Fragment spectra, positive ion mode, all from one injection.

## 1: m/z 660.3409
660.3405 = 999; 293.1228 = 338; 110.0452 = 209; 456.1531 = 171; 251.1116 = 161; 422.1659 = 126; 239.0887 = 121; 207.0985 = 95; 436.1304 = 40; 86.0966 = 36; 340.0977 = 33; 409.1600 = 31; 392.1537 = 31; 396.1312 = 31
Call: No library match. Formula: undetermined. Low-mass fragments fit 86.0966 C5H12N+. Observed at 5.4 min.

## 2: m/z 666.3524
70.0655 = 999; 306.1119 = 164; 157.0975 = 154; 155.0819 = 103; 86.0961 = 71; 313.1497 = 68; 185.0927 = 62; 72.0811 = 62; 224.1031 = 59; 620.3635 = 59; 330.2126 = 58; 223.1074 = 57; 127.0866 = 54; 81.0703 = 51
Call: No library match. Formula: undetermined. Low-mass fragments fit 157.0975 C7H13N2O2+, 155.0819 C7H11N2O2+, 86.0961 C5H12N+, 81.0703 C6H9+, 72.0811 C4H10N+, 70.0655 C4H8N+. Observed at 5.5 min.

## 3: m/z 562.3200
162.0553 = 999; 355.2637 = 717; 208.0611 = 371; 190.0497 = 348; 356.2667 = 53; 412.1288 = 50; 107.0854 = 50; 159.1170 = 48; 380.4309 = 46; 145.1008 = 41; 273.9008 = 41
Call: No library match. Ranked ion formulas (unconfirmed): C31H48NO6S+, score 0.37. Low-mass fragments fit 107.0854 C8H11+. Observed at 5.5 min.

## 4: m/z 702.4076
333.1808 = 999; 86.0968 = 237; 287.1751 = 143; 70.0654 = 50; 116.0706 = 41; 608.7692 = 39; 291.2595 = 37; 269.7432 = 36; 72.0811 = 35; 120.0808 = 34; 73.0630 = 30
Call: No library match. Formula: undetermined. Low-mass fragments fit 86.0968 C5H12N+, 70.0654 C4H8N+. Observed at 5.5 min.

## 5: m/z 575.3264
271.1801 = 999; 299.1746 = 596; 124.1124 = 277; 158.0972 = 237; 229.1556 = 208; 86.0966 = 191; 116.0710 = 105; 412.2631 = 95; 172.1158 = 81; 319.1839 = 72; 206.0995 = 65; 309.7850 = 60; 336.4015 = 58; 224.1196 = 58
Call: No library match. Formula: undetermined. Low-mass fragments fit 158.0972 C11H12N+, 124.1124 C8H14N+, 116.0710 C5H10NO2+, 86.0966 C5H12N+. Observed at 5.5 min.

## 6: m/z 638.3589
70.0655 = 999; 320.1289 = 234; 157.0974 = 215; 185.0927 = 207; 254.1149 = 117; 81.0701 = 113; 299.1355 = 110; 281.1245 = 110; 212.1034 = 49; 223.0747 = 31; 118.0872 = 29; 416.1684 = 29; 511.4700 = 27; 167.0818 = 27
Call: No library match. Formula: undetermined. Low-mass fragments fit 157.0974 C7H13N2O2+, 81.0701 C6H9+, 70.0655 C4H8N+. Observed at 5.4 min.

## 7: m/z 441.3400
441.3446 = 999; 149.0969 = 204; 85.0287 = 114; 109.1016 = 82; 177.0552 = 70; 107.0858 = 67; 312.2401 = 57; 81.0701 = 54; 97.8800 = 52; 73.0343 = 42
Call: Ion formula probably C25H46NO5+. The selected precursor is its M+1 isotope peak. Estimated probability 0.58. Observed at 5.4 min.

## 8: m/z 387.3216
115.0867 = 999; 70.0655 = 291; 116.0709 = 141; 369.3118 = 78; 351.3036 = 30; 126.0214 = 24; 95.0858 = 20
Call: Tentatively 3-hydroxyhexadecanoyl ornithine, CCCCCCCCCCCCCC(O)CC(=O)NC(CCCN)C(=O)O or a related isomer (C21H42N2O4, [M+H]+). Estimated probability 0.56. Observed at 5.4 min.
Chance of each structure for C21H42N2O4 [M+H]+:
3-hydroxyhexadecanoyl ornithine, CCCCCCCCCCCCCC(O)CC(=O)NC(CCCN)C(=O)O, p=0.56
none of these, p=0.44
Annotated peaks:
70.0655: C4H8N+
115.0867: C5H11N2O+
116.0709: C5H10NO2+
369.3118: C21H41N2O3+ (H2O lost)

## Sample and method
Organism or sample type: Mus musculus
Acquired on: Q Exactive
Sample: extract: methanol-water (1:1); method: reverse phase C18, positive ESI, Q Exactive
Data set: ABX 3D Mouse Plates 1-16
